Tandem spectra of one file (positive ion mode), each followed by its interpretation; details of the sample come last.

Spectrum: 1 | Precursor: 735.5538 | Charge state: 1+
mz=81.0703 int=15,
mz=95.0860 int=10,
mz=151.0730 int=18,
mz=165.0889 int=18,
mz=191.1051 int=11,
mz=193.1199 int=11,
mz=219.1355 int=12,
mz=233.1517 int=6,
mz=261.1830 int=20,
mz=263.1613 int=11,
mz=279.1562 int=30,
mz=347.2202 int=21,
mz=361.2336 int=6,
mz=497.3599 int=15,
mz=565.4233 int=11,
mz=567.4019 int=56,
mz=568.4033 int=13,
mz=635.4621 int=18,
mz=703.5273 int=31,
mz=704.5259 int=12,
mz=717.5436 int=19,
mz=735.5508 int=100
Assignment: By mass alone: 95.0860 C7H11+, 81.0703 C6H9+. Eluted at 8.4 min.

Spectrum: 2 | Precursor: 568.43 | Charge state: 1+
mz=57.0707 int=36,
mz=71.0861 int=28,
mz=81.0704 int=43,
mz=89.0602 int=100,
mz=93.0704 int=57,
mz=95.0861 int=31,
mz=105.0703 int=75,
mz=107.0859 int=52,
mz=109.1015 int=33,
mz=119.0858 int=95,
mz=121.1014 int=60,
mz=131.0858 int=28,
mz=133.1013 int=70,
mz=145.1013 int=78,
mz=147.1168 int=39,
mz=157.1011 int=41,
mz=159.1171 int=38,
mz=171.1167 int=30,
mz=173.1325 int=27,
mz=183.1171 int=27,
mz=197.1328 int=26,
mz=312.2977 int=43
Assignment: By mass alone: 173.1325 C13H17+, 171.1167 C13H15+, 159.1171 C12H15+, 157.1011 C12H13+, 147.1168 C11H15+, 145.1013 C11H13+, 131.0858 C10H11+, 119.0858 C9H11+, 109.1015 C8H13+, 107.0859 C8H11+, 105.0703 C8H9+, 95.0861 C7H11+, 93.0704 C7H9+, 89.0602 C4H9O2+, 81.0704 C6H9+, 71.0861 C5H11+. Eluted at 8.4 min.

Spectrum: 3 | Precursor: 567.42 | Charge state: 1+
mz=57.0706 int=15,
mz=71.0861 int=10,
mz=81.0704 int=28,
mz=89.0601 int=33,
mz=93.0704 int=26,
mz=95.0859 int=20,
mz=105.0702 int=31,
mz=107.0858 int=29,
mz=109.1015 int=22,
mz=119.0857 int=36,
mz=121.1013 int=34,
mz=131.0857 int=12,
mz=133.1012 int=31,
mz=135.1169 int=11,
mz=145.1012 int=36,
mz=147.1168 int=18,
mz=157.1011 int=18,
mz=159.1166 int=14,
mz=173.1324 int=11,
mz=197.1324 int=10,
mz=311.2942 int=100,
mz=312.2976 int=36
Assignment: By mass alone: 173.1324 C13H17+, 159.1166 C12H15+, 157.1011 C12H13+, 147.1168 C11H15+, 145.1012 C11H13+, 135.1169 C10H15+, 131.0857 C10H11+, 119.0857 C9H11+, 109.1015 C8H13+, 107.0858 C8H11+, 105.0702 C8H9+, 95.0859 C7H11+, 93.0704 C7H9+, 89.0601 C4H9O2+, 81.0704 C6H9+, 71.0861 C5H11+. Eluted at 8.5 min.

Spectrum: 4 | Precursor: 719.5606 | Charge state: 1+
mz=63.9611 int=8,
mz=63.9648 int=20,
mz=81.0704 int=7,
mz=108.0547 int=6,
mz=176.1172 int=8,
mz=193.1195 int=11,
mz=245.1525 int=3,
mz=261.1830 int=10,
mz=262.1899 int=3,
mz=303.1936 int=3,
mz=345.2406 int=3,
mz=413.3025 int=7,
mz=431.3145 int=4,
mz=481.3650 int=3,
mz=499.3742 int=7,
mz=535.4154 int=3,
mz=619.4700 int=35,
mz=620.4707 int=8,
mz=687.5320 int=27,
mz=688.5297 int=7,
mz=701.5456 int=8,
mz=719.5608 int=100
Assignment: By mass alone: 81.0704 C6H9+. Eluted at 8.5 min.

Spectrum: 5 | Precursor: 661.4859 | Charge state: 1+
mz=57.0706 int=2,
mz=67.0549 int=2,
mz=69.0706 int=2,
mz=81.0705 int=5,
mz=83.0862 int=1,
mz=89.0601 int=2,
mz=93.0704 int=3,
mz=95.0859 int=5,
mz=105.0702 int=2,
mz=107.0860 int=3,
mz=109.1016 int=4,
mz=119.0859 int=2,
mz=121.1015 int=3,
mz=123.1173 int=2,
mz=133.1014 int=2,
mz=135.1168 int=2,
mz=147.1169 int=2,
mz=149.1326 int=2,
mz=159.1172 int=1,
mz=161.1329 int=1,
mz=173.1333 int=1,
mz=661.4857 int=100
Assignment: By mass alone: 173.1333 C13H17+, 161.1329 C12H17+, 159.1172 C12H15+, 149.1326 C11H17+, 147.1169 C11H15+, 135.1168 C10H15+, 123.1173 C9H15+, 119.0859 C9H11+, 109.1016 C8H13+, 107.0860 C8H11+, 105.0702 C8H9+, 95.0859 C7H11+, 93.0704 C7H9+, 89.0601 C4H9O2+, 83.0862 C6H11+, 81.0705 C6H9+, 69.0706 C5H9+, 67.0549 C5H7+. Eluted at 8.5 min.

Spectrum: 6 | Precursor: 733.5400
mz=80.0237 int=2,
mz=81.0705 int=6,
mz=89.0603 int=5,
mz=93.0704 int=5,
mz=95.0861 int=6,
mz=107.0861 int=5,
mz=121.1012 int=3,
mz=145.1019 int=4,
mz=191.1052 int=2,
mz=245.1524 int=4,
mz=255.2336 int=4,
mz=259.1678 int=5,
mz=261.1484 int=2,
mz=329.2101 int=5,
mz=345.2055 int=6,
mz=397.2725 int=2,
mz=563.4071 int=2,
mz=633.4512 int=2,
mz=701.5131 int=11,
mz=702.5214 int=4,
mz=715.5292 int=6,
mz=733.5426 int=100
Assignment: By mass alone: 145.1019 C11H13+, 107.0861 C8H11+, 95.0861 C7H11+, 93.0704 C7H9+, 89.0603 C4H9O2+, 81.0705 C6H9+. Eluted at 8.5 min.

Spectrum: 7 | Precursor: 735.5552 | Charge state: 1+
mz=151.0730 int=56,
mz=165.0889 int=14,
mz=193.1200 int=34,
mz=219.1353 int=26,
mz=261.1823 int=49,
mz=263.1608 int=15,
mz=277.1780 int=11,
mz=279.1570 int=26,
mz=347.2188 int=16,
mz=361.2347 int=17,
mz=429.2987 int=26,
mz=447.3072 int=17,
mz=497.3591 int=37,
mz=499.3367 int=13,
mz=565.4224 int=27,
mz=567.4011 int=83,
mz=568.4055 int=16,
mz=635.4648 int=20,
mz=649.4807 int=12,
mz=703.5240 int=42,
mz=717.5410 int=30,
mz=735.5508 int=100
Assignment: Not annotated. Eluted at 8.5 min.

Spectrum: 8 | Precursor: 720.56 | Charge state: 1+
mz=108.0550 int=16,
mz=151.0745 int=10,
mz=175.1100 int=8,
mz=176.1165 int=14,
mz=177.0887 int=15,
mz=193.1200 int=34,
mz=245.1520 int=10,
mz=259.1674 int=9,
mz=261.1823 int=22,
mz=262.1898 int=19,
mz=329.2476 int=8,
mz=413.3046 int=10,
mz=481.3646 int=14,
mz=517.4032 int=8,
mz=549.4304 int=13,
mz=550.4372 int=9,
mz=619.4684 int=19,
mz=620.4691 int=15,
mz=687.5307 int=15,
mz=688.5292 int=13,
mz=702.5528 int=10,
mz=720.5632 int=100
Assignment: Unassigned. Eluted at 8.5 min.

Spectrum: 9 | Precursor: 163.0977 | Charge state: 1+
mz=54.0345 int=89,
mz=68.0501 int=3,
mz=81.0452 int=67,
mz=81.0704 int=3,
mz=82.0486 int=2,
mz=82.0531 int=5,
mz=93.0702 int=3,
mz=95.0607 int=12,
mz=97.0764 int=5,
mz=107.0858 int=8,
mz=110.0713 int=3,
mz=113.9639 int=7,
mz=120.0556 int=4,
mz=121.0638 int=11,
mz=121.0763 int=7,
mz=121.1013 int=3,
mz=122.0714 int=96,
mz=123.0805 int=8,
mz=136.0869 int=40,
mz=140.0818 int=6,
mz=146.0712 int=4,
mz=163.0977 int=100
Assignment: By mass alone: 136.0869 C7H10N3+, 123.0805 C8H11O+, 122.0714 C6H8N3+, 121.0763 C7H9N2+, 107.0858 C8H11+, 95.0607 C5H7N2+, 81.0452 C4H5N2+. Eluted at 8.5 min.

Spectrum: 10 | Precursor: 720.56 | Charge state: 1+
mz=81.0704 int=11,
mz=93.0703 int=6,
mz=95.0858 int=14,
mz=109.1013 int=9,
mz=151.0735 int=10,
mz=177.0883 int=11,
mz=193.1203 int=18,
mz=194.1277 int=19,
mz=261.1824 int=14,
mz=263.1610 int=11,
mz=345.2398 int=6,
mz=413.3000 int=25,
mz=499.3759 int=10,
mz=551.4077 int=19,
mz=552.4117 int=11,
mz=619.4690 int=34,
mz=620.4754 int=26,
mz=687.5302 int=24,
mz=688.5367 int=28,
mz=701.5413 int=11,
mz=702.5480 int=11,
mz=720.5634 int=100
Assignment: By mass alone: 109.1013 C8H13+, 95.0858 C7H11+, 93.0703 C7H9+, 81.0704 C6H9+. Eluted at 8.5 min.

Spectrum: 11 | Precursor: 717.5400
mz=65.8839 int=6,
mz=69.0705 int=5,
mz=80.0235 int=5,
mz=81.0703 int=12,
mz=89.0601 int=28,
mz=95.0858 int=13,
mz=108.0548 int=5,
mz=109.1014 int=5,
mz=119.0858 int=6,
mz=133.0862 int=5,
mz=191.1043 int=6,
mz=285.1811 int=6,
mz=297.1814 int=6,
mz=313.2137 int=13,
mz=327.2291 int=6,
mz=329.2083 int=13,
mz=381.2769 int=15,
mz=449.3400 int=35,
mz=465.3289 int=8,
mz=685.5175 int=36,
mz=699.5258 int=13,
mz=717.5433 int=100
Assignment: By mass alone: 119.0858 C9H11+, 109.1014 C8H13+, 95.0858 C7H11+, 89.0601 C4H9O2+, 81.0703 C6H9+, 69.0705 C5H9+. Eluted at 8.6 min.

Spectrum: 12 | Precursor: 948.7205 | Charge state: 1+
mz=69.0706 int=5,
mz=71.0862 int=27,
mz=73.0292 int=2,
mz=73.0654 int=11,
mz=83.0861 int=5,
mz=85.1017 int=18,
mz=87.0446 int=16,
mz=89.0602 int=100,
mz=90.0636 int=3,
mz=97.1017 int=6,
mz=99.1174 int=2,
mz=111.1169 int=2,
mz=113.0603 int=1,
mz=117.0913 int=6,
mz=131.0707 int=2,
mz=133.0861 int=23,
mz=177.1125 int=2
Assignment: By mass alone: 117.0913 C6H13O2+, 97.1017 C7H13+, 89.0602 C4H9O2+, 87.0446 C4H7O2+, 85.1017 C6H13+, 73.0654 C4H9O+, 71.0862 C5H11+. Eluted at 8.6 min.

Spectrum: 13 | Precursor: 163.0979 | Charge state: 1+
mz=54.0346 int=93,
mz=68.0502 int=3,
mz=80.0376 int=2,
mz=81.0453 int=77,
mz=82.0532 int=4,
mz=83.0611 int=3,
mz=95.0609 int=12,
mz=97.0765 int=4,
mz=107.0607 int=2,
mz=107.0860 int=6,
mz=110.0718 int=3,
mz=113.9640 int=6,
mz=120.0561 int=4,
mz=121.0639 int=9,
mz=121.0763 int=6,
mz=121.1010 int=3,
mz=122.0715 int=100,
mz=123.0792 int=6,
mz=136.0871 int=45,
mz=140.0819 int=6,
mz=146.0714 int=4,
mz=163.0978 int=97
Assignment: By mass alone: 136.0871 C7H10N3+, 122.0715 C6H8N3+, 121.0763 C7H9N2+, 107.0860 C8H11+, 95.0609 C5H7N2+, 81.0453 C4H5N2+. Eluted at 8.6 min.

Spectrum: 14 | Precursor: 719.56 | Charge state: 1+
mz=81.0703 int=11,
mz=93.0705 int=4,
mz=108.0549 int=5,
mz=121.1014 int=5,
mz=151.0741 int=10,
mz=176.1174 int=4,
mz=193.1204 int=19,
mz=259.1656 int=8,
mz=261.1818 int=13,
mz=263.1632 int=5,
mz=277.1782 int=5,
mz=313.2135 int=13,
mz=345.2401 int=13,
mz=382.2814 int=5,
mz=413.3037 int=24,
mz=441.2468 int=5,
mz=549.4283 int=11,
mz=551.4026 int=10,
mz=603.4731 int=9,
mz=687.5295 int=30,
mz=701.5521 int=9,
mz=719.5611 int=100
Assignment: By mass alone: 93.0705 C7H9+, 81.0703 C6H9+. Eluted at 8.6 min.

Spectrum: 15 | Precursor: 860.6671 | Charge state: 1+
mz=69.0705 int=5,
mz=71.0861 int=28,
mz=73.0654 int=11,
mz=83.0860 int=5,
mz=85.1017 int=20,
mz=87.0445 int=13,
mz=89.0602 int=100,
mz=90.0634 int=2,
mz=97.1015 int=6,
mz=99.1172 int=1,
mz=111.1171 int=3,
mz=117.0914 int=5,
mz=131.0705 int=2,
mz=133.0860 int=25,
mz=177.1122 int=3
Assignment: By mass alone: 117.0914 C6H13O2+, 97.1015 C7H13+, 89.0602 C4H9O2+, 87.0445 C4H7O2+, 85.1017 C6H13+, 73.0654 C4H9O+, 71.0861 C5H11+. Eluted at 8.6 min.

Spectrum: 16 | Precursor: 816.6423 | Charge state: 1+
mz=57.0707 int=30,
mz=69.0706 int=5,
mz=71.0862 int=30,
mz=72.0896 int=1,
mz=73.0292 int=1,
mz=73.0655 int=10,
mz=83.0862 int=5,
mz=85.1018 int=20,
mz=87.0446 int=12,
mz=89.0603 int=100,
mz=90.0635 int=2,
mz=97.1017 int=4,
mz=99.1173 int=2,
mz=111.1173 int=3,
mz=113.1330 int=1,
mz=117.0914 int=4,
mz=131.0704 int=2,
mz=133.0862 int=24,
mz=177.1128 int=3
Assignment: By mass alone: 89.0603 C4H9O2+, 87.0446 C4H7O2+, 85.1018 C6H13+, 73.0655 C4H9O+, 71.0862 C5H11+. Eluted at 8.6 min.

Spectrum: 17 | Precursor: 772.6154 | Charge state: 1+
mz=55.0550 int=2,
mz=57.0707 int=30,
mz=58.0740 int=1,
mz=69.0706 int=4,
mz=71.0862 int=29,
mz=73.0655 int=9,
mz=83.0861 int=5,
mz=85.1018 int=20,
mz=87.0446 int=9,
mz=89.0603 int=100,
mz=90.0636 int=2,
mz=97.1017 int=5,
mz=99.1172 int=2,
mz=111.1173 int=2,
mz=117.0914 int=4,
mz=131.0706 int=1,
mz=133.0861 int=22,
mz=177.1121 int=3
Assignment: By mass alone: 97.1017 C7H13+, 89.0603 C4H9O2+, 87.0446 C4H7O2+, 85.1018 C6H13+, 73.0655 C4H9O+, 71.0862 C5H11+. Eluted at 8.6 min.

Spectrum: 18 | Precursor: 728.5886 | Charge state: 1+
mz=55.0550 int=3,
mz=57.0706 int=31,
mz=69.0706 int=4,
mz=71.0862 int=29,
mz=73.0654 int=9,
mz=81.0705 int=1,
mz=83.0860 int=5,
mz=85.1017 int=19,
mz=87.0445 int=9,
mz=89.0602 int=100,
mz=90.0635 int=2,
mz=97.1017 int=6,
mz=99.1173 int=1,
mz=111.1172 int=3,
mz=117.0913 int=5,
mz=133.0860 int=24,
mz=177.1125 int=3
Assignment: By mass alone: 97.1017 C7H13+, 89.0602 C4H9O2+, 87.0445 C4H7O2+, 85.1017 C6H13+, 73.0654 C4H9O+, 71.0862 C5H11+. Eluted at 8.6 min.

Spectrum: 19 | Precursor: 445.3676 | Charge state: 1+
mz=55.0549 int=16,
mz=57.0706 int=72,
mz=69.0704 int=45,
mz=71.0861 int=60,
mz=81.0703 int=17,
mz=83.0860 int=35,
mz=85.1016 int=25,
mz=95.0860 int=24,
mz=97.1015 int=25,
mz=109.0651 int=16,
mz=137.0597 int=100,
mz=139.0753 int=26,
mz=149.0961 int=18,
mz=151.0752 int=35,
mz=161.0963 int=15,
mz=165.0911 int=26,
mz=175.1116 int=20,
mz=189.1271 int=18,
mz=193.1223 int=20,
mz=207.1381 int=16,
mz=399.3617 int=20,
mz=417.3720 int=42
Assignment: By mass alone: 149.0961 C10H13O+, 109.0651 C7H9O+, 97.1015 C7H13+, 95.0860 C7H11+, 85.1016 C6H13+, 83.0860 C6H11+, 81.0703 C6H9+, 71.0861 C5H11+, 69.0704 C5H9+, 55.0549 C4H7+. Eluted at 8.6 min.

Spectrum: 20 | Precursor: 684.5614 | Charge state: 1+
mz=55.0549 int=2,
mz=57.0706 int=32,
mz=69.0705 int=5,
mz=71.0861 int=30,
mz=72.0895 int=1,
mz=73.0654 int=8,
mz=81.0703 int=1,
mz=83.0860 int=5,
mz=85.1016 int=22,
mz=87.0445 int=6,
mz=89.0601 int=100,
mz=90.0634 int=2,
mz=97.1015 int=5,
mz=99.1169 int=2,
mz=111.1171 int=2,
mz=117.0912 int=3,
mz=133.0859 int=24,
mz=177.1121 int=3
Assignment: By mass alone: 97.1015 C7H13+, 89.0601 C4H9O2+, 87.0445 C4H7O2+, 85.1016 C6H13+, 73.0654 C4H9O+, 71.0861 C5H11+. Eluted at 8.6 min.

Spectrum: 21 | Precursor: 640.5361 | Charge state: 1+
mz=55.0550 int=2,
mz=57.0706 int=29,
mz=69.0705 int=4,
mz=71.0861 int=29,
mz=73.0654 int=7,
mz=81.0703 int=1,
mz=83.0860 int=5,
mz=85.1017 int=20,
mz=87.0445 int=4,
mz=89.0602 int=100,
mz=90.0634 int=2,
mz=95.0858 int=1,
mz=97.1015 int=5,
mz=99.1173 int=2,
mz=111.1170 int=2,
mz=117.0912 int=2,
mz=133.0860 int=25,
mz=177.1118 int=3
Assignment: By mass alone: 97.1015 C7H13+, 89.0602 C4H9O2+, 85.1017 C6H13+, 73.0654 C4H9O+, 71.0861 C5H11+. Eluted at 8.6 min.

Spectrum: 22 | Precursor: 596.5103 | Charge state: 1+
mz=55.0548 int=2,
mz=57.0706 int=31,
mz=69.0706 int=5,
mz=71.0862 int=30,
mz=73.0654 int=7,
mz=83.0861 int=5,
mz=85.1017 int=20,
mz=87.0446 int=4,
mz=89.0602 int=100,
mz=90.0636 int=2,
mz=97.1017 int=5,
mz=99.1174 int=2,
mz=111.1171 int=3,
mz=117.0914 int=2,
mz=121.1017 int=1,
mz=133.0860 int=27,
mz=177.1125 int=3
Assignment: By mass alone: 89.0602 C4H9O2+, 85.1017 C6H13+, 83.0861 C6H11+, 73.0654 C4H9O+, 71.0862 C5H11+. Eluted at 8.7 min.

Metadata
Organism: Euphorbiaceae
Instrument: Q-Exactive Plus
Preparation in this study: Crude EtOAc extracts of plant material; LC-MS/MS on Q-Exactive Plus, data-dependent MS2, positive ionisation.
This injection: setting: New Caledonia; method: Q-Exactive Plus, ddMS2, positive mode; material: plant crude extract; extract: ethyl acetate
Data set: New Caledonian Euphorbiaceae part2
Repository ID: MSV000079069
